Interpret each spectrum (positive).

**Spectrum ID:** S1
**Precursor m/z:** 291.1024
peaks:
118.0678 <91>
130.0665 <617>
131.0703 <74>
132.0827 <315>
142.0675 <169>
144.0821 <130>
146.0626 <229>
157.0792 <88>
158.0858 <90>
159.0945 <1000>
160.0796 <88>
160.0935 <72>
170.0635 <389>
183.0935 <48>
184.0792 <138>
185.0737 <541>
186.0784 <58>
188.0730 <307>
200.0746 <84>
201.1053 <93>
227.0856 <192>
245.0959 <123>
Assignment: Precursor loses CH2O2 to 245.0959, CH2O2 + H2O to 227.0856. Formula candidates: C11H19N2O5S+ (score 0.38, explains 97%). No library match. RT = 3.6 min

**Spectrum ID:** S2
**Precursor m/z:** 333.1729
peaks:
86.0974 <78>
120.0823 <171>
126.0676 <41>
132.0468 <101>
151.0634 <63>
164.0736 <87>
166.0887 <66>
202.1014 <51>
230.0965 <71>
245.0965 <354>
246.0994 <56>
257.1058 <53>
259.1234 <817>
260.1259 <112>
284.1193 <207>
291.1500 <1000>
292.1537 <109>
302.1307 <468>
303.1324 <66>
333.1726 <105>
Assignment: Reads as metal adduct ion. RT = 3.6 min

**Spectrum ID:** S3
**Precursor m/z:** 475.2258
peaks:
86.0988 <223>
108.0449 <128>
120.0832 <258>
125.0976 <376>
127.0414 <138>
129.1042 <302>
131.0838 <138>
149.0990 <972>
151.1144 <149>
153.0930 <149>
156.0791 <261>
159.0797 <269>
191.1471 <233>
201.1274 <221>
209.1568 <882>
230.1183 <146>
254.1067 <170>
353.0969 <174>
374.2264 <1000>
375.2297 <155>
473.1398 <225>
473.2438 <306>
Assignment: Low-mass fragments fit 125.0976 C8H13O+. Formula: undetermined. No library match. RT = 3.7 min

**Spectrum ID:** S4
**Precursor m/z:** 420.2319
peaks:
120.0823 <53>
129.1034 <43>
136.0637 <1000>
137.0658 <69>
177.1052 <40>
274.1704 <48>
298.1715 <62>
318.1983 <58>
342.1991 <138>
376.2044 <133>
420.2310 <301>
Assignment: Formula candidates: C22H34N3O3S+ (score 0.23, explains 91%). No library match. RT = 3.7 min

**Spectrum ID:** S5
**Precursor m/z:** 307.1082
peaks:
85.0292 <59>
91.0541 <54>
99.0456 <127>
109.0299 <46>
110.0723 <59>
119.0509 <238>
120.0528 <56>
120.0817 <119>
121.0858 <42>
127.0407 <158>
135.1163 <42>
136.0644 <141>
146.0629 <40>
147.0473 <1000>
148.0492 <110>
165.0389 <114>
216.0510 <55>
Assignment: Ion formula probably C16H16N2NaO3+. This ion alone may not settle the call. Much of the strong signal is not assigned to this ion. RT = 3.7 min

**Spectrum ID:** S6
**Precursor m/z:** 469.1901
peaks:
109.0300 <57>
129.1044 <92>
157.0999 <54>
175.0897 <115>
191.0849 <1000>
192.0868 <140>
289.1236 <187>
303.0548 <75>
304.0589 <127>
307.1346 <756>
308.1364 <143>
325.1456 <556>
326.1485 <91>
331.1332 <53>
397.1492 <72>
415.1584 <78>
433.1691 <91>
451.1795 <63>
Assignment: Precursor loses C6H10O5 to 307.1346, C6H12O6 to 289.1236. Formula candidates: C24H29N4O4S+ (score 0.16, explains 96%). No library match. RT = 3.8 min

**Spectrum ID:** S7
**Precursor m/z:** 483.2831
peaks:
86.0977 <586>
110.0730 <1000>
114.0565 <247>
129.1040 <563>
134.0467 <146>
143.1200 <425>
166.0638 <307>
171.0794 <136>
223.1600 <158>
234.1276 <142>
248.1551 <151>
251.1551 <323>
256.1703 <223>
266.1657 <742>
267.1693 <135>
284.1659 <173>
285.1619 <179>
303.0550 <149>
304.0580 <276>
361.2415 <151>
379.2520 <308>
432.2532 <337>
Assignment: Low-mass fragments fit 114.0565 C5H8NO2+, 86.0977 C5H12N+. Commonly read as 86.0977 (leucine or isoleucine immonium), though other structures fit. Formula: undetermined. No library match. RT = 3.8 min

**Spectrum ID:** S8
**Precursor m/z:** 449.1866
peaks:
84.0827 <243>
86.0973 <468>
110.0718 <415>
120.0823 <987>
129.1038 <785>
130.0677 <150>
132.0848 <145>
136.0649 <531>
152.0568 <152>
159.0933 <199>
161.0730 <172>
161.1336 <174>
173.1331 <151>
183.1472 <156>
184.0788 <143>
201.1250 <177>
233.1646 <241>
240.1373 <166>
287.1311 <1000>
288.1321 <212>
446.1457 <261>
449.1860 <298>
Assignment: Precursor loses C6H10O5 to 287.1311. Low-mass fragments fit 129.1038 C6H13N2O+, 86.0973 C5H12N+. Commonly read as 86.0973 (leucine or isoleucine immonium), though other structures fit. Formula: undetermined. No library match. RT = 3.9 min

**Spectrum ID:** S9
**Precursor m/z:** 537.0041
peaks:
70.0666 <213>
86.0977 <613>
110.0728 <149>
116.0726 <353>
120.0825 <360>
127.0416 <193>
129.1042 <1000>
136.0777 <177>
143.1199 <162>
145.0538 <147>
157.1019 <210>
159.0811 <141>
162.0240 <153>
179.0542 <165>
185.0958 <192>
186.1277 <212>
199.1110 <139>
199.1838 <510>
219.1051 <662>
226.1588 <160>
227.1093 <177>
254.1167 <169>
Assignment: Low-mass fragments fit 86.0977 C5H12N+, 70.0666 C4H8N+. Commonly read as 86.0977 (leucine or isoleucine immonium), 70.0666 (proline immonium), though other structures fit. Formula: undetermined. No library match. RT = 3.9 min

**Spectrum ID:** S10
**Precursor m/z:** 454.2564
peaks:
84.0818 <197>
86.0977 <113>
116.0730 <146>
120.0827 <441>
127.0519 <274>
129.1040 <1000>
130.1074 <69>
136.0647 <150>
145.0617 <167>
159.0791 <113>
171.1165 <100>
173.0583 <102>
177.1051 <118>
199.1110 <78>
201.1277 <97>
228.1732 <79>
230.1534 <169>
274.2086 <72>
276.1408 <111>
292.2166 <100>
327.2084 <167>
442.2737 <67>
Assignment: Low-mass fragments fit 86.0977 C5H12N+, 84.0818 C5H10N+. Commonly read as 84.0818 (lysine or pipecolate immonium), though other structures fit. Formula: undetermined. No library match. RT = 3.9 min

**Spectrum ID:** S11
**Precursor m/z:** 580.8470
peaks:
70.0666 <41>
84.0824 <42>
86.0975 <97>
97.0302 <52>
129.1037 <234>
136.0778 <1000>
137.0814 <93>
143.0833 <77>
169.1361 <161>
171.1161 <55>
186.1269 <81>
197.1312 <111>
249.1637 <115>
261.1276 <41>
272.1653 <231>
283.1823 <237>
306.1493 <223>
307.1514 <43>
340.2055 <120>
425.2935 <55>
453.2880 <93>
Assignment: Low-mass fragments fit 129.1037 C6H13N2O+, 86.0975 C5H12N+. Formula: undetermined. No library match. RT = 4.0 min

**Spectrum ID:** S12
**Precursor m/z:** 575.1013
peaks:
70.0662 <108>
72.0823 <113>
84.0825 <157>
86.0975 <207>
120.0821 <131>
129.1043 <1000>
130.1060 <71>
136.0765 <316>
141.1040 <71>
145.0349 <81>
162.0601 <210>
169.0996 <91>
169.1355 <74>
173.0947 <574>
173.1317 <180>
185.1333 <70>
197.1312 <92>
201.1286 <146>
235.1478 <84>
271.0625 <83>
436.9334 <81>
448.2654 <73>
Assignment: Low-mass fragments fit 86.0975 C5H12N+, 84.0825 C5H10N+, 72.0823 C4H10N+, 70.0662 C4H8N+. Commonly read as 84.0825 (lysine or pipecolate immonium), though other structures fit. Formula: undetermined. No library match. RT = 4.0 min

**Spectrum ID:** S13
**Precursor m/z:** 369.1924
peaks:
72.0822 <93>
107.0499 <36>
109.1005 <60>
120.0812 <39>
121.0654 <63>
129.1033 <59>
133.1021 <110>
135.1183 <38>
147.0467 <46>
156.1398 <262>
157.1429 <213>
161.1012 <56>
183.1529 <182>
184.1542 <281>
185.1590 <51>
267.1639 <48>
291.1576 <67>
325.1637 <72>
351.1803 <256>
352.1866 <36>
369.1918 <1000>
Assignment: Precursor loses H2O to 351.1803. Low-mass fragments fit 157.1429 C7H17N4+, 156.1398 C9H18NO+, 135.1183 C10H15+, 72.0822 C4H10N+. Formula: undetermined. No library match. RT = 4.1 min

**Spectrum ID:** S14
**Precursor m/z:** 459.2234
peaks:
95.0851 <120> C7H11+
107.0849 <79> C8H11+
109.1011 <596> C8H13+
119.0851 <182> C9H11+
121.1007 <111> C9H13+
123.0804 <101> C8H11O+
127.0389 <82> C6H7O3+
133.1012 <246> C10H13+
135.1169 <1000> C10H15+
136.1199 <109>
137.0959 <293> C9H13O+
149.1320 <120> C11H17+
151.1124 <156> C10H15O+
151.1481 <259> C11H19+
153.1282 <86> C10H17O+
165.1638 <83> C12H21+
175.1484 <481> C13H19+
176.1511 <83>
193.1591 <868> C13H21O+
194.1615 <116>
211.1695 <651> C13H23O2+
212.1734 <92>
Assignment: Tentatively CC1=CC(=O)CC(C)(C)C1CCC(C)OC1OC(COC(=O)CC(=O)O)C(O)C(O)C1O or a related isomer (C22H34O10, [M+H]+). Likely class: Fatty Acyls. RT = 4.3 min.
Ranked candidates for C22H34O10 [M+H]+: CC1=CC(=O)CC(C)(C)C1CCC(C)OC1OC(COC(=O)CC(=O)O)C(O)C(O)C1O, p=0.68 | not listed, p=0.32

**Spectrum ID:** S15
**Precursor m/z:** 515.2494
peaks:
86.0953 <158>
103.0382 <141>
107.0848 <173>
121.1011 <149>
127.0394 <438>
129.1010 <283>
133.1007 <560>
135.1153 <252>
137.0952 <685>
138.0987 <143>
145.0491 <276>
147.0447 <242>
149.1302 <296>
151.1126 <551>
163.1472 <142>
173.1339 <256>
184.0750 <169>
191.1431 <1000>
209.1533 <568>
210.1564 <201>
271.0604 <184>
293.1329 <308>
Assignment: Precursor loses C12H20O10 to 191.1431. Low-mass fragments fit 103.0382 C4H7O3+, 86.0953 C5H12N+. Formula: undetermined. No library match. RT = 4.3 min

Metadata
Source given for the study: food metagenome
Instrument: maXis
Extract: ethanol-water
Material: food
Method: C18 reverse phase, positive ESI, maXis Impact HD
Data set: GFOP - Food - Plate1-26;28
Keywords: Food, Global FoodOmics, GFOP, Beverage
Repository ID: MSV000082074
